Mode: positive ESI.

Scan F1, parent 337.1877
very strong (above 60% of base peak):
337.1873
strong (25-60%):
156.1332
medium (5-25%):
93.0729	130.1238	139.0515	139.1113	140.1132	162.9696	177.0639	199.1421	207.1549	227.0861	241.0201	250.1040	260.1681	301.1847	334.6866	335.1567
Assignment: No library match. No confident formula. Eluted at 166 s.

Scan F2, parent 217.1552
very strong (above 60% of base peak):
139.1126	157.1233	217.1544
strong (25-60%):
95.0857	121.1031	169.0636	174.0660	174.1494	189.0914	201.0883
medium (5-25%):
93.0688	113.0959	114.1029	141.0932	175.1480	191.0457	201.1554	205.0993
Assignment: Tentative composition C10H21N2O3+. A better scan would help confirm this. Eluted at 167 s.

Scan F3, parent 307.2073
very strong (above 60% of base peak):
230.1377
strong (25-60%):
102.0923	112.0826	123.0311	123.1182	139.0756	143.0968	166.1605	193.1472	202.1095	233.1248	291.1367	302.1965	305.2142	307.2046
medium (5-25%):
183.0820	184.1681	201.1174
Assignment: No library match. No confident formula. By mass alone: 123.1182 C9H15+. Eluted at 167 s.

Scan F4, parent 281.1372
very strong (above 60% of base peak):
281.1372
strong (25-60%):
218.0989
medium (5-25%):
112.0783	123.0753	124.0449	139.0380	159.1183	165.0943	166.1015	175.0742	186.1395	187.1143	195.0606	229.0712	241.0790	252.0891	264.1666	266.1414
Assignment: Tentative composition C15H21O5+. A better scan would help confirm this. Much of the strong signal is not assigned to this ion. Eluted at 167 s.

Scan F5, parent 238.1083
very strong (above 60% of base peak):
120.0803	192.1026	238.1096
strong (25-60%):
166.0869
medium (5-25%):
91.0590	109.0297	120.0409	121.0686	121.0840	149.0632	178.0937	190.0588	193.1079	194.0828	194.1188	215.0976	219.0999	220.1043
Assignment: Tentatively N-lactoyl-phenylalanine, CC(O)C(=O)NC(Cc1ccccc1)C(=O)O (C12H15NO4, [M+H]+). Class: Carboxylic acids and derivatives. Confidence 0.57. Eluted at 168 s.
Fragment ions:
  109.0297 C6H5O2+
  120.0803 C8H10N+
  166.0869 C9H12NO2+ loss of C3H4O2
  192.1026 C11H14NO2+ loss of CH2O2
  194.0828 C10H12NO3+ loss of C2H4O
  194.1188 C11H16NO2+ loss of CO2
  238.1096 precursor
Chance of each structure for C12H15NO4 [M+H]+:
  N-lactoyl-phenylalanine, CC(O)C(=O)NC(Cc1ccccc1)C(=O)O, p=57%
  3-hydroxypropionyl phenylalanine, O=C(CCO)NC(Cc1ccccc1)C(=O)O, p=7%
  something else, p=36%

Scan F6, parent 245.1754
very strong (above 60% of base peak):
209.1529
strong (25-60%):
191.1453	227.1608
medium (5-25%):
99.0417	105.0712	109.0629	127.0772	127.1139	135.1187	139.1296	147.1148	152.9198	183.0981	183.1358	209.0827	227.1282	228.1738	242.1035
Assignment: Tentative composition C13H25O4+. A better scan would help confirm this. Eluted at 168 s.

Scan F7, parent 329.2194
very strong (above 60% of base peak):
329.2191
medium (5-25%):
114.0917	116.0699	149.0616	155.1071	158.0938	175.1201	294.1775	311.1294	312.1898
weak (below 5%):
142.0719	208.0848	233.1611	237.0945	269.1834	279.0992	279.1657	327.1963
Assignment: Tentative composition C15H29N4O4+. A better scan would help confirm this. Confidence 0.83. Eluted at 171 s.
Fragment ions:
  114.0917 C6H12NO+
  116.0699 C5H10NO2+
  149.0616 C9H9O2+
  155.1071 C9H15O2+
  175.1201 C6H15N4O2+
  233.1611 C9H21N4O3+ loss of C6H8O
  269.1834 C14H25N2O3+ loss of CH4N2O
  312.1898 C15H26N3O4+ loss of NH3
  329.2191 precursor

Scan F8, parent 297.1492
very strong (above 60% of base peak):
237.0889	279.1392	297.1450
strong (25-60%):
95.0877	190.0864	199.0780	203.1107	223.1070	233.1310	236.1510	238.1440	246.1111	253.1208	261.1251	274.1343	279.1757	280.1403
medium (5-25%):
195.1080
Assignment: Tentative composition C19H21O3+. Much of the strong signal is not assigned to this ion. Eluted at 171 s.

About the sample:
Organism: Homo sapiens
Mass spectrometer: maXis
Material: skin swab, lower back
Time: Week 11
Method: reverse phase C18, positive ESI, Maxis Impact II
Clinical group: healthy
Title: Lululemon clothes study
Repository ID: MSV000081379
